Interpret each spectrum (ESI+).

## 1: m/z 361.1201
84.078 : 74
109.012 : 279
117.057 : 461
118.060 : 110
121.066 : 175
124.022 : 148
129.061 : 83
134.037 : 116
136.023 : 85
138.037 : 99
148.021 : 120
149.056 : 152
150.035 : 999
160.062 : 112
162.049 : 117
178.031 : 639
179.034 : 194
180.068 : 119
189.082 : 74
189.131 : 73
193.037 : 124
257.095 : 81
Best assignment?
Ion C18H21N2O4S+, likely [M+H]+ of C18H20N2O4S; structure open. Estimated probability 0.89. RT = 189 s.
Peak assignments: 121.066 C5H13OS+; 124.022 C6H6NS+; 138.037 C7H8NS+; 148.021 C8H6NS+; 149.056 C4H9N2O4+; 178.031 C9H8NOS+ loss of C9H13NO3; 180.068 C6H14NO3S+ loss of C12H7NO; 257.095 C11H17N2O3S+ loss of C7H4O

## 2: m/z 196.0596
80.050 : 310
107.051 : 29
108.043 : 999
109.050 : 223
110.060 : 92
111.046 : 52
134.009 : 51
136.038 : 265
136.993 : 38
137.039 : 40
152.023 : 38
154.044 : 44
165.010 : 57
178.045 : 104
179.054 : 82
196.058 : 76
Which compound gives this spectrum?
[M+H]+ of C9H9NO4, probably N-Acetyl Mesalazine, CC(=O)Nc1ccc(O)c(C(=O)O)c1. Likely class: Benzene and substituted derivatives. Estimated probability 0.83. RT = 171 s.
Peak assignments: 80.050 C5H6N+ loss of C4H4O4; 108.043 C6H6NO+ loss of C3H4O3; 110.060 C6H8NO+ loss of C3H2O3; 136.038 C7H6NO2+ loss of C2H4O2; 196.058 C9H10NO4+ precursor
Possible structures for C9H9NO4 [M+H]+ (probability): N-Acetyl Mesalazine, CC(=O)Nc1ccc(O)c(C(=O)O)c1 (0.83); other (0.17)

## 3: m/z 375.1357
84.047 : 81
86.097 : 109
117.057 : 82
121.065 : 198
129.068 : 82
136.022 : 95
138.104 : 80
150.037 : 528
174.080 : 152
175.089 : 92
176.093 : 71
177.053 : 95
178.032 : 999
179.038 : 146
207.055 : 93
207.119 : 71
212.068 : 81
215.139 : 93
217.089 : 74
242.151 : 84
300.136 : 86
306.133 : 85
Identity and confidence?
Ion C19H23N2O4S+, likely [M+H]+ of C19H22N2O4S; structure open. Estimated probability 0.80. RT = 186 s.
Peak assignments: 86.097 C5H12N+; 121.065 C8H9O+; 136.022 C7H6NS+; 150.037 C8H8NS+; 175.089 C7H15N2OS+; 177.053 C10H9O3+ loss of C9H14N2OS; 178.032 C9H8NOS+ loss of C10H15NO3; 207.055 C13H7N2O+ loss of C6H16O3S; 207.119 C13H19S+ loss of C6H4N2O4; 212.068 C13H10NO2+ loss of C6H13NO2S; 217.089 C10H17O3S+ loss of C9H6N2O

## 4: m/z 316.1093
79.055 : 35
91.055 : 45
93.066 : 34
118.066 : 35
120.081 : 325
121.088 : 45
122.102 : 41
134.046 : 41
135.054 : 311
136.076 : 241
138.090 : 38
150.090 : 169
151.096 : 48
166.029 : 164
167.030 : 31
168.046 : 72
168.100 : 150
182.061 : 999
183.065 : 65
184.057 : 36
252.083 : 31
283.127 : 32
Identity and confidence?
[M+H]+ of C16H17N3O2S, probably 5-O-Desmethyl Omeprazole Sulfide, COc1c(C)cnc(CSc2nc3ccc(O)cc3[nH]2)c1C. Estimated probability 0.74. RT = 207 s.
Peak assignments: 120.081 C8H10N+ loss of C8H8N2O2S; 135.054 C7H7N2O+ from *c1nc2ccc(O)cc2[nH]1; 136.076 C8H10NO+ from *c1ncc(C)c(OC)c1C; 150.090 C9H12NO+ from *Cc1ncc(C)c(OC)c1C; 168.046 C8H10NOS+ loss of C8H8N2O; 168.100 C9H14NO2+ loss of C7H4N2S; 182.061 C9H12NOS+ from *SCc1ncc(C)c(OC)c1C
Possible structures for C16H17N3O2S [M+H]+ (probability): 5-O-Desmethyl Omeprazole Sulfide, COc1c(C)cnc(CSc2nc3ccc(O)cc3[nH]2)c1C (0.74); other (0.26)

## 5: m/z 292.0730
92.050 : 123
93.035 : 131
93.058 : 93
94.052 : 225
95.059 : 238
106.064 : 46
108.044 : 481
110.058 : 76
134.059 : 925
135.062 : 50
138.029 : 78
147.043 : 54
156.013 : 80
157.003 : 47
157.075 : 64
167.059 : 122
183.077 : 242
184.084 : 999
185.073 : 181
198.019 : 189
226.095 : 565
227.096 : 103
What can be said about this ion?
[M+H]+ of C13H13N3O3S, probably CC(=O)Nc1ccc(S(=O)(=O)Nc2ccccn2)cc1. Estimated probability 0.78. RT = 192 s.
Peak assignments: 92.050 C6H6N+; 95.059 C5H7N2+ from *Nc1ccccn1; 106.064 C7H8N+ loss of C6H6N2O3S; 108.044 C6H6NO+ loss of C7H8N2O2S; 110.058 C6H8NO+ loss of C7H6N2O2S; 134.059 C8H8NO+ from *c1ccc(NC(C)=O)cc1; 138.029 C5H4N3O2+ loss of C8H10OS; 147.043 C9H7O2+ loss of C4H7N3OS; 157.075 C10H9N2+ loss of C3H5NO3S; 167.059 C11H7N2+ loss of C2H7NO3S; 183.077 C8H11N2O3+ loss of C5H3NS; 184.084 C11H10N3+ loss of C2H4O3S; 226.095 C13H12N3O+ loss of H2O2S
Possible structures for C13H13N3O3S [M+H]+ (probability): CC(=O)Nc1ccc(S(=O)(=O)Nc2ccccn2)cc1 (0.78); other (0.22)

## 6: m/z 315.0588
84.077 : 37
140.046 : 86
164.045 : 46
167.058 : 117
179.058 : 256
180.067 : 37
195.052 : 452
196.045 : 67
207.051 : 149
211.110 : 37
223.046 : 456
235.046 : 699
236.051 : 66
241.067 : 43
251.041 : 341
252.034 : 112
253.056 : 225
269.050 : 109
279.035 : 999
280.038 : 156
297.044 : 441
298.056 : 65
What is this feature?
Ion C15H11N2O6+, likely [M+H]+ of C15H10N2O6; structure open. RT = 163 s

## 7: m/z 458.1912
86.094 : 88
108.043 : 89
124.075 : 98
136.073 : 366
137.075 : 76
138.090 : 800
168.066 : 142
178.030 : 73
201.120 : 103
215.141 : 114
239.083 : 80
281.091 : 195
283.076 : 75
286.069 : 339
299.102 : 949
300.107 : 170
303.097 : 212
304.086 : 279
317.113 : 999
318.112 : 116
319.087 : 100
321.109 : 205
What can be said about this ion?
Best ion formula, uncertain: C23H28N3O7+. Estimated probability 0.82. RT = 205 s.
Peak assignments: 108.043 C6H6NO+; 124.075 C7H10NO+; 138.090 C8H12NO+; 168.066 C8H10NO3+; 239.083 C19H11+; 281.091 C16H13N2O3+ loss of C7H15NO4; 283.076 C20H11O2+ loss of C3H17N3O5; 286.069 C15H12NO5+ loss of C8H16N2O2; 299.102 C16H15N2O4+ loss of C7H13NO3; 303.097 C15H15N2O5+ loss of C8H13NO2; 317.113 C16H17N2O5+ loss of C7H11NO2; 318.112 C20H16NO3+ loss of C3H12N2O4

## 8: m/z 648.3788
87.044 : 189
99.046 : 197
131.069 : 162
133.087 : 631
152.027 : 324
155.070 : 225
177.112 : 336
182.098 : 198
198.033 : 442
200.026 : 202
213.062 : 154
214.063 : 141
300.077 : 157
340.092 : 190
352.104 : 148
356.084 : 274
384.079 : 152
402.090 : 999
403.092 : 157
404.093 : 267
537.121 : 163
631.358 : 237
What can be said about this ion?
Ion formula C28H58NO15+; adduct and structure open. A better scan would help confirm this. RT = 212 s

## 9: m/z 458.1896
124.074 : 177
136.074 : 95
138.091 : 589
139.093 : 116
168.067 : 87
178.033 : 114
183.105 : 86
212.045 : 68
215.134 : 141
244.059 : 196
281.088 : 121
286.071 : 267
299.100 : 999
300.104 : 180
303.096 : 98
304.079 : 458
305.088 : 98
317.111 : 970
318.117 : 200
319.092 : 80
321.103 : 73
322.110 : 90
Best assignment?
Best ion formula, uncertain: C23H28N3O7+. Estimated probability 0.82. RT = 206 s.
Peak assignments: 124.074 C7H10NO+; 136.074 C8H10NO+; 138.091 C8H12NO+; 178.033 C5H8NO6+; 212.045 C11H6N3O2+; 244.059 C13H10NO4+; 286.071 C15H12NO5+ loss of C8H16N2O2; 299.100 C16H15N2O4+ loss of C7H13NO3; 303.096 C15H15N2O5+ loss of C8H13NO2; 304.079 C15H14NO6+ loss of C8H14N2O; 317.111 C16H17N2O5+ loss of C7H11NO2; 319.092 C15H15N2O6+ loss of C8H13NO

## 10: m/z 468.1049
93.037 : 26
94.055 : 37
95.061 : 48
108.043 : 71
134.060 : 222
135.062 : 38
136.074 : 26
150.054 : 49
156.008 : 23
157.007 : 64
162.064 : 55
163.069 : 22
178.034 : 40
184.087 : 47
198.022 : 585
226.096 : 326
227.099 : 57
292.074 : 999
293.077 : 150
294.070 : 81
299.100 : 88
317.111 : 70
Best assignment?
Ion C19H22N3O9S+, likely [M+H]+ of C19H21N3O9S; structure open. Estimated probability 0.86. RT = 205 s.
Peak assignments: 108.043 C6H6NO+; 134.060 C8H8NO+; 150.054 C8H8NO2+; 162.064 C8H8N3O+; 178.034 C5H8NO6+; 184.087 C11H10N3+; 198.022 C8H8NO3S+; 226.096 C13H12N3O+; 292.074 C13H14N3O3S+ loss of C6H8O6; 299.100 C16H15N2O4+ loss of C3H7NO5S; 317.111 C16H17N2O5+ loss of C3H5NO4S
Possible structures for C19H21N3O9S [M+H]+ (probability): CC(=O)Nc1ccc(S(=O)(=O)N(c2ccccn2)C2OC(C(=O)O)C(O)C(O)C2O)cc1 (in silico) (0.23); other (0.77)

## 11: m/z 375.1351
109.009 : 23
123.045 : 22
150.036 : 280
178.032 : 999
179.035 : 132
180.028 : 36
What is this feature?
Ion C19H23N2O4S+, likely [M+H]+ of C19H22N2O4S; structure open. Estimated probability 0.83. RT = 212 s.
Peak assignments: 150.036 C8H8NS+; 178.032 C9H8NOS+ loss of C10H15NO3

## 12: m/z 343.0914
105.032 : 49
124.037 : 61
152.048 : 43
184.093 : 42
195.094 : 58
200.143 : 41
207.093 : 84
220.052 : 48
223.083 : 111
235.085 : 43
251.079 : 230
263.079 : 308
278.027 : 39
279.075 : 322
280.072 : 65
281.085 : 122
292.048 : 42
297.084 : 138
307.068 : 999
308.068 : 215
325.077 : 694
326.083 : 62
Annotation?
Ion C17H15N2O6+, likely [M+H]+ of C17H14N2O6; structure open. Estimated probability 0.82. RT = 180 s.
Peak assignments: 105.032 C7H5O+; 124.037 C6H6NO2+; 152.048 C11H6N+ loss of C6H9NO6; 207.093 C14H11N2+ loss of C3H4O6; 235.085 C15H11N2O+ loss of C2H4O5; 251.079 C15H11N2O2+ loss of C2H4O4; 263.079 C16H11N2O2+ loss of CH4O4; 279.075 C16H11N2O3+ loss of CH2O2 + H2O; 297.084 C16H13N2O4+ loss of CH2O2; 307.068 C17H11N2O4+ loss of 2 H2O

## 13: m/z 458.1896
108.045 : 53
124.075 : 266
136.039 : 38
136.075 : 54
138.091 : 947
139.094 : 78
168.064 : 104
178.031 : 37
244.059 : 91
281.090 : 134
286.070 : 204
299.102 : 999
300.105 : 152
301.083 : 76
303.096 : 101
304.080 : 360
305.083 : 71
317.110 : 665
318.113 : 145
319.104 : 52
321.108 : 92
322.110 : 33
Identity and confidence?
Best ion formula, uncertain: C23H28N3O7+. Estimated probability 0.82. RT = 209 s.
Peak assignments: 108.045 C6H6NO+; 124.075 C7H10NO+; 136.075 C8H10NO+; 138.091 C8H12NO+; 168.064 C8H10NO3+; 244.059 C13H10NO4+; 281.090 C16H13N2O3+ loss of C7H15NO4; 286.070 C15H12NO5+ loss of C8H16N2O2; 299.102 C16H15N2O4+ loss of C7H13NO3; 303.096 C15H15N2O5+ loss of C8H13NO2; 304.080 C15H14NO6+ loss of C8H14N2O; 317.110 C16H17N2O5+ loss of C7H11NO2

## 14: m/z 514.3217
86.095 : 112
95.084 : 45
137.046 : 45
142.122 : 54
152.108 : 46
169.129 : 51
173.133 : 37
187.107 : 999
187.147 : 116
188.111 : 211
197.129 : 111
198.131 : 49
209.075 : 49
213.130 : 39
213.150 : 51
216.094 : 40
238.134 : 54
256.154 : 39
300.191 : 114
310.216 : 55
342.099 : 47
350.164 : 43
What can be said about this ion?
Ion C24H44N5O7+, likely [M+H]+ of C24H43N5O7; structure open. A better scan would help confirm this. Estimated probability 0.74. RT = 212 s.
Peak assignments: 86.095 C5H12N+; 95.084 C7H11+; 142.122 C8H16NO+; 187.107 C8H15N2O3+; 187.147 C14H19+; 197.129 C10H17N2O2+; 209.075 C6H13N2O6+; 300.191 C14H26N3O4+; 310.216 C21H28NO+; 350.164 C12H24N5O7+ loss of C12H20

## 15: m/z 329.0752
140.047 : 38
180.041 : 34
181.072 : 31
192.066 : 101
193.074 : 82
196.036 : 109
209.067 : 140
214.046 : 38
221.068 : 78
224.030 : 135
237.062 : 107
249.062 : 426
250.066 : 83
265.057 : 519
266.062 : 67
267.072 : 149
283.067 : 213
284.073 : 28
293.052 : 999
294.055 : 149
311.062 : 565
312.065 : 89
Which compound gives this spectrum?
Ion C16H13N2O6+, likely [M+H]+ of C16H12N2O6; structure open. RT = 164 s

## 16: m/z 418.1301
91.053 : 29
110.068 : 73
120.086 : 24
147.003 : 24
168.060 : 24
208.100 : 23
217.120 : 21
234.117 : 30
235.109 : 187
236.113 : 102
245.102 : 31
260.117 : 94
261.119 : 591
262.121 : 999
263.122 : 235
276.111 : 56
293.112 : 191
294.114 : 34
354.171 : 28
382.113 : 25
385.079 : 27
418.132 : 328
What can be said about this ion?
Best ion formula, uncertain: C22H20N5O2S+. Estimated probability 0.54. RT = 198 s.
Peak assignments: 236.113 C10H14N5O2+ loss of C12H6S; 262.121 C18H16NO+ loss of C4H4N4OS; 276.111 C17H14N3O+ loss of C5H6N2OS; 293.112 C18H17N2S+ loss of C4H3N3O2; 418.132 C22H20N5O2S+ precursor

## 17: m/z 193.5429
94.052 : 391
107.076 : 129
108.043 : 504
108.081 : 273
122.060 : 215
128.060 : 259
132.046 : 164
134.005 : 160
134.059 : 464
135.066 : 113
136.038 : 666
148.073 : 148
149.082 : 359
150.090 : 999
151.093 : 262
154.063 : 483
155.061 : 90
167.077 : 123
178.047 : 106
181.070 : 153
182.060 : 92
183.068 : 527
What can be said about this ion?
Not annotated. RT = 183 s

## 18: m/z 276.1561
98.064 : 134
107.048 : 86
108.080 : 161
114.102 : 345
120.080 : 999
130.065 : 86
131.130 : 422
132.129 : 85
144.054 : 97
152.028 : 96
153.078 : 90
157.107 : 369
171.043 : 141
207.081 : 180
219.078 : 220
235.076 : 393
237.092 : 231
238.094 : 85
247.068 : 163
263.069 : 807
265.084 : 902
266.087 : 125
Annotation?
By mass alone: 131.130 C5H15N4+, 120.080 C8H10N+. Commonly read as 120.080 (phenylalanine immonium), though other structures fit. RT = 205 s

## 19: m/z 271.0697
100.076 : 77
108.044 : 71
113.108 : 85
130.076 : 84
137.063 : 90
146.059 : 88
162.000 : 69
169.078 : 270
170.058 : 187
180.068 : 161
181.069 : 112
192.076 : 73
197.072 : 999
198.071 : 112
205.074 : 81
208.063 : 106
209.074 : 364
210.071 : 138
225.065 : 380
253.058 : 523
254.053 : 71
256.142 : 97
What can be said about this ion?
Ion C14H11N2O4+, likely [M+H]+ of C14H10N2O4; structure open. Estimated probability 0.80. RT = 187 s.
Peak assignments: 108.044 C6H6NO+ loss of C8H5NO3; 146.059 C9H8NO+ loss of C5H3NO3; 170.058 C11H8NO+ loss of C3H3NO3; 197.072 C12H9N2O+ loss of C2H2O3; 225.065 C13H9N2O2+ loss of CH2O2; 253.058 C14H9N2O3+ loss of H2O

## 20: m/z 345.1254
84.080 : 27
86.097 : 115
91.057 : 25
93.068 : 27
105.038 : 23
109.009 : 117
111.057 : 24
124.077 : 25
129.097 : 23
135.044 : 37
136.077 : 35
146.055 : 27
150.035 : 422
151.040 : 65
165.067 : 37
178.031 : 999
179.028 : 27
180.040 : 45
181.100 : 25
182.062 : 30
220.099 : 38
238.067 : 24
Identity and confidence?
Tentatively CNCCN1C(=O)C(O)C(c2ccc(O)cc2)Sc2ccccc21 (C18H20N2O3S, [M+H]+). Estimated probability 0.66. RT = 209 s.
Peak assignments: 86.097 C5H12N+; 109.009 C6H5S+; 150.035 C8H8NS+ loss of C10H13NO3; 178.031 C9H8NOS+ loss of C9H13NO2
Possible structures for C18H20N2O3S [M+H]+ (probability): CNCCN1C(=O)C(O)C(c2ccc(O)cc2)Sc2ccccc21 (0.66); other (0.34)

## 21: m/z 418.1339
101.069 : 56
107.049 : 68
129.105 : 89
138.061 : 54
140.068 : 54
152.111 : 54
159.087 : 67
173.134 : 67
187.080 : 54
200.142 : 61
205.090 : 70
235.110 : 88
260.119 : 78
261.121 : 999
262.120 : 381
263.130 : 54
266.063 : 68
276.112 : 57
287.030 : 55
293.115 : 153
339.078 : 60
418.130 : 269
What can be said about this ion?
By mass alone: 107.049 C7H7O+, 101.069 C4H9N2O+. RT = 195 s

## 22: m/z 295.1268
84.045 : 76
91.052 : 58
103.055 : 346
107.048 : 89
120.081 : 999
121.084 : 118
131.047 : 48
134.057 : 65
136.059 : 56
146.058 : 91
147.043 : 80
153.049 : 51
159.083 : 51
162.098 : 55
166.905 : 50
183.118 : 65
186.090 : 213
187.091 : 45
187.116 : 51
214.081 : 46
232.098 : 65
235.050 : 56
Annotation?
[M+H]+ of C14H18N2O5, probably Glutamylphenylalanine, NC(CCC(=O)NC(Cc1ccccc1)C(=O)O)C(=O)O. Estimated probability 0.81. RT = 170 s.
Peak assignments: 84.045 C4H6NO+; 103.055 C8H7+ loss of C6H12N2O5; 107.048 C7H7O+ loss of C7H12N2O4; 120.081 C8H10N+ phenylalanine immonium; 136.059 C4H10NO4+ loss of C10H9NO; 146.058 C9H8NO+ loss of C5H11NO4; 147.043 C9H7O2+ loss of C5H12N2O3; 153.049 C3H9N2O5+ loss of C11H10; 186.090 C12H12NO+ loss of C2H7NO4
Possible structures for C14H18N2O5 [M+H]+ (probability): Glutamylphenylalanine, NC(CCC(=O)NC(Cc1ccccc1)C(=O)O)C(=O)O (0.81); other (0.19)

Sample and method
Listed for the study as a whole: Homo sapiens, Bacteria
MS platform: Orbitrap Fusion
Preparation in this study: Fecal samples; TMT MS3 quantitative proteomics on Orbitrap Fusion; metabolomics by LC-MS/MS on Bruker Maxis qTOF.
Study: UC Severity Multiomics MSV000082094
